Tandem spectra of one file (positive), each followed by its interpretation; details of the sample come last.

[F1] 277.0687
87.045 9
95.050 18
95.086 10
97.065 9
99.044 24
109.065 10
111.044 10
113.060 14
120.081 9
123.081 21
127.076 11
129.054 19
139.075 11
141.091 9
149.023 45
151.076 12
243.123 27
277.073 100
By mass alone: 141.091 C8H13O2+, 127.076 C7H11O2+, 113.060 C6H9O2+, 111.044 C6H7O2+, 109.065 C7H9O+, 99.044 C5H7O2+, 97.065 C6H9O+, 95.086 C7H11+, 95.050 C6H7O+, 87.045 C4H7O2+. Retention time: 124 s.

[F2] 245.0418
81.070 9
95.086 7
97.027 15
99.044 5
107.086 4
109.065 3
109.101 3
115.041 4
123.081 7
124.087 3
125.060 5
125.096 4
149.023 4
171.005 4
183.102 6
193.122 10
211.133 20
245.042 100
By mass alone: 125.060 C7H9O2+, 109.065 C7H9O+, 99.044 C5H7O2+. Retention time: 151 s.

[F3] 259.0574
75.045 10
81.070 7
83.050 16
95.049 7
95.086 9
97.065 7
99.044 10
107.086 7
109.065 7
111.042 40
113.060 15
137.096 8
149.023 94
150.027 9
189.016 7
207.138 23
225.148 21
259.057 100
Likely formula C12H12O5 ([M+Na]+, ion C12H12NaO5+). Retention time: 166 s.
Peak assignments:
75.045 C3H7O2+
81.070 C6H9+
83.050 C5H7O+
95.049 C6H7O+
97.065 C6H9O+
99.044 C5H7O2+
107.086 C8H11+
109.065 C7H9O+
111.042 C4H8NaO2+
113.060 C6H9O2+
189.016 C8H6NaO4+ (C4H6O lost)
259.057 C12H12NaO5+ (precursor)

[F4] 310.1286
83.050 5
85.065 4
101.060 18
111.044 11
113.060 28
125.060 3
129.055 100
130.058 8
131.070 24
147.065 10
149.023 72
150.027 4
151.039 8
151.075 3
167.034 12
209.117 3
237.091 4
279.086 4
Likely formula C15H16O6 ([M+NH4]+, ion C15H20NO6+). Retention time: 165 s.
Peak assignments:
83.050 C5H7O+
85.065 C5H9O+
101.060 C5H9O2+
111.044 C6H7O2+
113.060 C6H9O2+
129.055 C6H9O3+
131.070 C6H11O3+
147.065 C6H11O4+
151.039 C8H7O3+
167.034 C8H7O4+
Structure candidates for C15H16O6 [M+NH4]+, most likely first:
6-[4-[(E)-2-carboxyethenyl]phenoxy]-6-oxohexanoic acid, O=C(O)C=Cc1ccc(OC(=O)CCCCC(=O)O)cc1 (0.19)
other (0.81)

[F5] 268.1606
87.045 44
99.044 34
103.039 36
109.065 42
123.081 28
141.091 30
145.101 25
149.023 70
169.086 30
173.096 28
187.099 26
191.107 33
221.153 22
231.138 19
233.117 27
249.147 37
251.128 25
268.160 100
Not annotated. Retention time: 133 s.

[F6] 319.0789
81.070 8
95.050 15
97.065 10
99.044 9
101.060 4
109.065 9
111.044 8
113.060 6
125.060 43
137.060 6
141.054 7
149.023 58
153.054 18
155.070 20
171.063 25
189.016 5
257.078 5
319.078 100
Tentative composition C14H16NaO7+. Retention time: 162 s.
Peak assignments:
81.070 C6H9+
95.050 C6H7O+
97.065 C6H9O+
99.044 C5H7O2+
101.060 C5H9O2+
109.065 C7H9O+
111.044 C6H7O2+
113.060 C6H9O2+
125.060 C7H9O2+
137.060 C8H9O2+
141.054 C7H9O3+
153.054 C8H9O3+
155.070 C8H11O3+
171.063 C6H12NaO4+
189.016 C8H6NaO4+
257.078 C13H14NaO4+ (CH2O3 lost)
319.078 C14H16NaO7+ (precursor)

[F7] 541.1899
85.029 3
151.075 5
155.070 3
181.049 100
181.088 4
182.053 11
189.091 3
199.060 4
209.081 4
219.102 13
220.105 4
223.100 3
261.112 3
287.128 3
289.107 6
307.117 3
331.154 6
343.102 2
Candidate ion formulas, none certain: C20H33N2O15+ 0.08. Retention time: 149 s.

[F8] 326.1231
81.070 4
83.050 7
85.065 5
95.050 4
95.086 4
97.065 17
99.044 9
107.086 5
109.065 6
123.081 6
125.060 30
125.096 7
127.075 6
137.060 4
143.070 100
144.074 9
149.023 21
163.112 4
Tentative composition C15H20NO7+. Retention time: 169 s.
Peak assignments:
83.050 C5H7O+
85.065 C5H9O+
97.065 C6H9O+
99.044 C5H7O2+
107.086 C8H11+
109.065 C7H9O+
125.060 C7H9O2+
127.075 C7H11O2+
143.070 C7H11O3+

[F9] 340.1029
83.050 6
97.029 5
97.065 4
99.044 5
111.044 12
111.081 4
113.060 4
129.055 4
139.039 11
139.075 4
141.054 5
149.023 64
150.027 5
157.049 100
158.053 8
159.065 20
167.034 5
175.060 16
Tentative composition C15H18NO8+. Retention time: 159 s.
Peak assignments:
83.050 C5H7O+
97.029 C5H5O2+
97.065 C6H9O+
99.044 C5H7O2+
111.044 C6H7O2+
111.081 C7H11O+
113.060 C6H9O2+
139.039 C7H7O3+
139.075 C8H11O2+
141.054 C7H9O3+
157.049 C7H9O4+
159.065 C7H11O4+
167.034 C8H7O4+
175.060 C7H11O5+

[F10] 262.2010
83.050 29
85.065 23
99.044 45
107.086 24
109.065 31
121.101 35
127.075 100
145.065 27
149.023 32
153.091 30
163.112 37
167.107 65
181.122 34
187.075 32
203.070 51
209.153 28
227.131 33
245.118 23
Tentative composition C13H28NO4+. Retention time: 134 s.
Peak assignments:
83.050 C5H7O+
85.065 C5H9O+
99.044 C5H7O2+
107.086 C8H11+
109.065 C7H9O+
121.101 C9H13+
127.075 C7H11O2+
163.112 C11H15O+ (C2H13NO3 lost)
167.107 C10H15O2+ (C3H13NO2 lost)
181.122 C11H17O2+ (C2H11NO2 lost)
209.153 C13H21O2+ (2 H2O + NH3 lost)

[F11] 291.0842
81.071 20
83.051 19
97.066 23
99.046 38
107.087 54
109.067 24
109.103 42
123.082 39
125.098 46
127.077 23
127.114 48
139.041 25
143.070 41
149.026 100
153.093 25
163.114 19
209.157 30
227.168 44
By mass alone: 143.070 C7H11O3+. Retention time: 150 s.

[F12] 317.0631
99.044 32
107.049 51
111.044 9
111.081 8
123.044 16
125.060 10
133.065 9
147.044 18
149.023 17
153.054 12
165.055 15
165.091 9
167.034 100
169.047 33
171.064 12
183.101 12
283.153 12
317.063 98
By mass alone: 153.054 C8H9O3+, 125.060 C7H9O2+, 123.044 C7H7O2+, 111.081 C7H11O+, 111.044 C6H7O2+, 107.049 C7H7O+, 99.044 C5H7O2+. Candidate ion formulas, none certain: C14H14NaO7+ 0.35. Retention time: 166 s.

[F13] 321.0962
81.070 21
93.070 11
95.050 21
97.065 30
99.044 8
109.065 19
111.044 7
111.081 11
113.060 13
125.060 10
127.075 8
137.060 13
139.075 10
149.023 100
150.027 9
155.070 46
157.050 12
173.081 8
Tentative composition C16H17O7+. Retention time: 161 s.
Peak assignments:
81.070 C6H9+
93.070 C7H9+
95.050 C6H7O+
97.065 C6H9O+
99.044 C5H7O2+
109.065 C7H9O+
111.044 C6H7O2+
111.081 C7H11O+
113.060 C6H9O2+
125.060 C7H9O2+
127.075 C7H11O2+
137.060 C8H9O2+
139.075 C8H11O2+
155.070 C8H11O3+
157.050 C7H9O4+
173.081 C8H13O4+

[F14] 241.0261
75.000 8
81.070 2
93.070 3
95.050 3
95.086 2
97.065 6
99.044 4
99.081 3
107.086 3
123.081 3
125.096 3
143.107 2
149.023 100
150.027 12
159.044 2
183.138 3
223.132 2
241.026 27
Tentative composition C12H10KO3+. Retention time: 169 s.
Peak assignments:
99.044 C5H7O2+
241.026 C12H10KO3+ (precursor)

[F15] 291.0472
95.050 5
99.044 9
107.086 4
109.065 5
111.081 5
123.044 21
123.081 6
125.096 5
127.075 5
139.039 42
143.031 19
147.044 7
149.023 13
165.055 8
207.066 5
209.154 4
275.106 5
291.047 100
Tentative composition C12H12NaO7+. Retention time: 129 s.
Peak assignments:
95.050 C6H7O+
99.044 C5H7O2+
107.086 C8H11+
109.065 C7H9O+
123.044 C7H7O2+
139.039 C7H7O3+
143.031 C4H8NaO4+
147.044 C9H7O2+
165.055 C9H9O3+
207.066 C11H11O4+ (CHNaO3 lost)
291.047 C12H12NaO7+ (precursor)

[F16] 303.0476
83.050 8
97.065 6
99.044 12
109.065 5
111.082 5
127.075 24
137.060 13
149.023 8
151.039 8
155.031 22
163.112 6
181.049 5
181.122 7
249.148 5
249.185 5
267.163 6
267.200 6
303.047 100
Tentative composition C13H12NaO7+. Retention time: 153 s.

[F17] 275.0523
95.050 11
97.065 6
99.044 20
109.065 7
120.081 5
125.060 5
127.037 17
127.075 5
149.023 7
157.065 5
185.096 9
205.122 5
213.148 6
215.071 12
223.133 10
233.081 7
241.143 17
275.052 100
By mass alone: 125.060 C7H9O2+, 109.065 C7H9O+, 99.044 C5H7O2+, 97.065 C6H9O+, 95.050 C6H7O+. Retention time: 134 s.

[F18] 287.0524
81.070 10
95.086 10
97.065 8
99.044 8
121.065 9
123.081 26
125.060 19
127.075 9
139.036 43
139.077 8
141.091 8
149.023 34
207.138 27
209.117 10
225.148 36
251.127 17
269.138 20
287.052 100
Tentative composition C13H12NaO6+. Retention time: 165 s.

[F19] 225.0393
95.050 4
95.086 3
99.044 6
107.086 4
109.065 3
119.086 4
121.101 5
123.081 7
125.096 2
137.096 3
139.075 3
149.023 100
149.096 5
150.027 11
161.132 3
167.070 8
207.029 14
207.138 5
Likely formula C10H8O6 ([M+H]+, ion C10H9O6+). Retention time: 125 s.
Peak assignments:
207.029 C10H7O5+ (H2O lost)
Structure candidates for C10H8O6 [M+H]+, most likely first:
2-(carboxymethoxycarbonyl)benzoic acid, O=C(O)COC(=O)c1ccccc1C(=O)O (0.14)
2-(2-hydroxyacetyl)oxycarbonylbenzoic acid, O=C(CO)OC(=O)c1ccccc1C(=O)O (0.04)
other (0.82)

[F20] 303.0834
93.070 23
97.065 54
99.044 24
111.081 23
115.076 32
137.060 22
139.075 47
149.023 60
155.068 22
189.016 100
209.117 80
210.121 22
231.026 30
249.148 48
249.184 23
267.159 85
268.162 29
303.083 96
Tentative composition C14H16NaO6+. Retention time: 168 s.
Peak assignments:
93.070 C7H9+
97.065 C6H9O+
99.044 C5H7O2+
111.081 C7H11O+
115.076 C6H11O2+
137.060 C8H9O2+
139.075 C8H11O2+
155.068 C6H12NaO3+
189.016 C8H6NaO4+
231.026 C10H8NaO5+ (C4H8O lost)
303.083 C14H16NaO6+ (precursor)

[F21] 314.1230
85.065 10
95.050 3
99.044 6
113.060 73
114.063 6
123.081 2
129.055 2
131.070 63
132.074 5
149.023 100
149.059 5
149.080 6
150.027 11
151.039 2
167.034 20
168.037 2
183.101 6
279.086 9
Tentative composition C14H20NO7+. Retention time: 163 s.
Peak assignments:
85.065 C5H9O+
99.044 C5H7O2+
113.060 C6H9O2+
131.070 C6H11O3+
149.059 C9H9O2+
149.080 C6H13O4+
167.034 C8H7O4+
183.101 C10H15O3+
279.086 C14H15O6+ (H2O + NH3 lost)

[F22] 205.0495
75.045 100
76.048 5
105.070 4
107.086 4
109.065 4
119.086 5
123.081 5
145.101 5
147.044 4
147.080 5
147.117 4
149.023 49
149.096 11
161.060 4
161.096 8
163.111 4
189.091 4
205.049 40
The ion is C11H9O4+. Retention time: 152 s.

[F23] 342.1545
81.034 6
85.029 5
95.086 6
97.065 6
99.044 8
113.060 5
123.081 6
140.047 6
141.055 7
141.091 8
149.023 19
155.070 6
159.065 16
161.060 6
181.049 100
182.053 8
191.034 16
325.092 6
Likely formula C16H20O7 ([M+NH4]+, ion C16H24NO7+). Retention time: 165 s.
Peak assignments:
81.034 C5H5O+
85.029 C4H5O2+
95.086 C7H11+
97.065 C6H9O+
99.044 C5H7O2+
113.060 C6H9O2+
141.055 C7H9O3+
141.091 C8H13O2+
155.070 C8H11O3+
159.065 C7H11O4+
161.060 C10H9O2+
181.049 C9H9O4+

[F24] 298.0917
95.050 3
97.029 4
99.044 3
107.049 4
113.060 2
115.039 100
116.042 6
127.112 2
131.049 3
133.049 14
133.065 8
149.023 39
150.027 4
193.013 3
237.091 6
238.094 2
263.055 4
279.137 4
Tentative composition C13H16NO7+. Retention time: 154 s.
Peak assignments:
115.039 C5H7O3+
133.049 C5H9O4+
133.065 C9H9O+

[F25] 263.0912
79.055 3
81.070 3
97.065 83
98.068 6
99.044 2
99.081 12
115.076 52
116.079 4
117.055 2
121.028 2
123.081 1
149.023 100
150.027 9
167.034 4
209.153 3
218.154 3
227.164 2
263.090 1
Likely formula C14H14O5 ([M+H]+, ion C14H15O5+). Retention time: 157 s.
Peak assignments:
97.065 C6H9O+
99.081 C6H11O+
115.076 C6H11O2+
263.090 C14H15O5+ (precursor)
Structure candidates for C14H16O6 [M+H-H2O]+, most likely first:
Ethyl phthalyl ethyl glycolate, CCOC(=O)COC(=O)c1ccccc1C(=O)OCC (0.10)
other (0.90)

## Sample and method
Source given for the study: Bike
MS platform: Q Exactive
Preparation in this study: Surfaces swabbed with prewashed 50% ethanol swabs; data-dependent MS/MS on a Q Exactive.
Study design: The design has no defined comparison groups, and sample sites are only known from plate positions.
Material: swab of bike, helmet or lock surface
Setting: bike and helmet surfaces
Extract: 50% ethanol swab
Project: Wide MS Course Human Habitat Group 1
